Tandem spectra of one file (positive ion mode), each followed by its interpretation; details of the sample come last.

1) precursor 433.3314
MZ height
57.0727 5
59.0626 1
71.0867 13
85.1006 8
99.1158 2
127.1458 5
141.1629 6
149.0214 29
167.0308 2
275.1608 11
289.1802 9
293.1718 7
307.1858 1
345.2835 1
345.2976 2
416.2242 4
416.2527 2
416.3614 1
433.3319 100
Ion formula C27H45O4+; adduct and structure open. A better scan would help confirm this. Retention time: 5.1 min.

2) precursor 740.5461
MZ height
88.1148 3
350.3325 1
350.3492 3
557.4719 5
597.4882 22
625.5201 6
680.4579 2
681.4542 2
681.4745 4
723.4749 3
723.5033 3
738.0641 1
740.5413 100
Candidate ion formulas, none certain: C45H74NO7+ (64% of fragment height). Losses from the precursor: C3H9N to 681.4745. Retention time: 5.2 min.

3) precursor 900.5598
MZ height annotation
623.5027 100
883.5298 21 C47H80O13P+
900.5605 37 C47H83NO13P+ (precursor)
C47H83NO13P+; most likely C47H79O13P as [M+NH4]+. No structure assigned. Likely class: Glycerophospholipids. Retention time: 5.2 min.

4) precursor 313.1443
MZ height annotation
59.0626 2
91.0540 76 C7H7+
91.0813 3
149.0225 100 C8H5O3+
205.0862 36 C12H13O3+
271.9334 6
278.1848 3
296.1920 2
313.1480 49
[M+H]+ of C19H20O4; probably Benzyl butyl phthalate, CCCCOC(=O)c1ccccc1C(=O)OCc1ccccc1 or a near isomer. Likely class: Benzene and substituted derivatives. Retention time: 5.2 min.
Possible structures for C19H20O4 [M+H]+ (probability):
  Benzyl butyl phthalate, CCCCOC(=O)c1ccccc1C(=O)OCc1ccccc1, p=0.72
  something else, p=0.28

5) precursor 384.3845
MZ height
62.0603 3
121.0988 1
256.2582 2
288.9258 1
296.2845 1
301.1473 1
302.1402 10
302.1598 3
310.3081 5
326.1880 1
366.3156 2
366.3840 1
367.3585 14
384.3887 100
Losses from the precursor: NH3 to 367.3585. Fragments with one fitting formula: 62.0603 C2H8NO+. Retention time: 5.3 min.

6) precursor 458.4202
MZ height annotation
98.0974 1
156.1355 2
174.1479 12 C9H20NO2+
315.1813 1
325.3093 11 C21H41O2+
423.3897 1
440.4012 1
441.3173 1
441.3977 1
458.4201 100 C27H56NO4+ (precursor)
Tentative composition C27H56NO4+. A better scan would help confirm this. Retention time: 5.3 min.

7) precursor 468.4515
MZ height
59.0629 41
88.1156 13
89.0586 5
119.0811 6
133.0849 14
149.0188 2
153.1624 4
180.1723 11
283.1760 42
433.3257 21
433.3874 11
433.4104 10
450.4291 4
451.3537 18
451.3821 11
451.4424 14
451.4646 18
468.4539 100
Fragments with one fitting formula: 153.1624 C11H21+, 119.0811 C4H11N2O2+, 89.0586 C4H9O2+. Retention time: 5.3 min.

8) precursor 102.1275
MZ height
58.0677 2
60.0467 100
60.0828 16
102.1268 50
Tentative composition C6H16N+. Retention time: 5.3 min.

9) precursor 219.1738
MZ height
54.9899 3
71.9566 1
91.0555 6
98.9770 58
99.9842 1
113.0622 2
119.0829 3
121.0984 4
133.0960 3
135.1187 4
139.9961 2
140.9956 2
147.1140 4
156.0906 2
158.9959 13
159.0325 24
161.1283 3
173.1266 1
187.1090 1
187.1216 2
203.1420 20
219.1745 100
Ion formula C15H23O+; adduct and structure open. A better scan would help confirm this. Retention time: 5.3 min.

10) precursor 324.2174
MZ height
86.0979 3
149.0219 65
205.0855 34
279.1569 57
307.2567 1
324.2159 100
Tentative composition C18H30NO4+. A better scan would help confirm this. Retention time: 5.4 min.

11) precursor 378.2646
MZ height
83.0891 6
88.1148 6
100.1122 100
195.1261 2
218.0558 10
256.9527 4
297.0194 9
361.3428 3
Candidate ion formulas, none certain: C22H36NO4+ (44% of fragment height). Fragments with one fitting formula: 100.1122 C6H14N+. Retention time: 5.4 min.

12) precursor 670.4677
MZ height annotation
119.0852 21 C9H11+
385.2942 3
519.3663 6 C31H51O6+
533.3655 5
653.4410 100 C40H61O7+
670.4681 48 C40H64NO7+ (precursor)
C40H64NO7+; most likely C40H60O7 as [M+NH4]+. No structure assigned. Retention time: 5.4 min.
Possible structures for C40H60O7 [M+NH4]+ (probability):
  CCCCCCCCCCCCCCCCCC(=O)OCC(O)C1OC(c2ccc(C)cc2)OC2COC(c3ccc(C)cc3)OC21, p=0.30
  CCCCCCCCCCCCCCCCCC(=O)OCC(O)C1OC(c2ccc(C)c(C)c2)OC2COC(c3ccccc3)OC21 (in silico), p=0.03
  CCCCCCCCCCCCCCCC(=O)OCC(O)C1OC(c2ccc(CC)cc2)OC2COC(c3ccc(CC)cc3)OC21 (in silico), p=0.03
  something else, p=0.64

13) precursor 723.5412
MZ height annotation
540.4741 15
664.4660 24 C36H68NNaO6P+
723.5400 100 C39H77N2NaO6P+ (precursor)
Tentatively the lipid SM 34:2;O2 (C39H77N2O6P, [M+Na]+). Retention time: 5.4 min.

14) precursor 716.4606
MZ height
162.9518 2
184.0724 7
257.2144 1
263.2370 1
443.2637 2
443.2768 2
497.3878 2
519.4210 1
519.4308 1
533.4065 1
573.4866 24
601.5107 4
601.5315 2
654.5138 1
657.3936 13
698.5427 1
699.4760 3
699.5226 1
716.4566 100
Tentative composition C39H68NNaO7P+. Retention time: 5.5 min.

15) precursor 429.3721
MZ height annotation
57.0723 1
135.0759 1
137.0993 1
149.0945 1
159.0778 1
159.1223 1
163.1139 4
165.0896 17 C10H13O2+
175.1107 1 C12H15O+
177.0894 2
179.1037 1
189.1259 1
190.1013 1
191.1085 2
201.1272 1 C14H17O+
205.1208 3 C13H17O2+
215.1383 1
219.1374 2 C14H19O2+
229.1580 1
233.1505 1
247.1662 1
261.1823 1
275.2011 1 C18H27O2+
289.2086 1
303.2313 1 C20H31O2+
317.2405 1
331.2585 1
345.2761 1 C23H37O2+
359.2893 1
373.3093 1
383.3233 1
383.3519 1
401.3424 2 C27H45O2+
411.3643 2
412.3946 1
429.3722 100 C29H49O2+ (precursor)
Ion formula C29H49O2+; adduct and structure open. Likely class: Prenol lipids. A better scan would help confirm this. Retention time: 5.5 min.
Possible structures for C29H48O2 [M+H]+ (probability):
  Cc1c(C)c2c(c(C)c1O)C=CC(C)(CCCC(C)CCCC(C)CCCC(C)C)O2, p=0.24
  C=C(C)C(CCC(C)CCCC(C)C)CCC1(C)CCc2c(C)c(O)c(C)c(C)c2O1, p=0.04
  something else, p=0.72

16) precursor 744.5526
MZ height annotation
121.1040 1
184.0725 3 C5H15NO4P+
282.2844 1
306.2718 1
306.2871 1
308.2950 17 C20H38NO+
337.2724 4 C21H37O3+
339.2917 16 C24H37N+•
352.3653 1
360.2271 2 C18H35NO4P+
385.2746 2 C25H37O3+
390.2825 2
406.2788 1
546.5381 2
564.5276 5
585.5189 1
599.5101 2
600.5126 7 C35H71NO4P+
601.5120 29
603.4534 1
603.5019 3
603.5405 9
629.5352 8
629.5599 3 C38H78O4P+
629.5803 1
640.3201 1
685.4167 4
709.5533 1
726.5228 7 C41H75O8P+•
726.5457 5 C41H77NO7P+
726.5850 4
726.6020 1
727.4783 3
727.5220 8 C41H76O8P+
727.5468 3 C41H78NO7P+•
744.5514 100 C41H79NO8P+ (precursor)
Tentative composition C41H79NO8P+. A better scan would help confirm this. Retention time: 5.5 min.

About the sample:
Organism or sample type: Mus musculus
Sample metadata: treatment: high-fat diet; time: 16 weeks of age; strain: C57BL/6; material: sciatic nerve
Title: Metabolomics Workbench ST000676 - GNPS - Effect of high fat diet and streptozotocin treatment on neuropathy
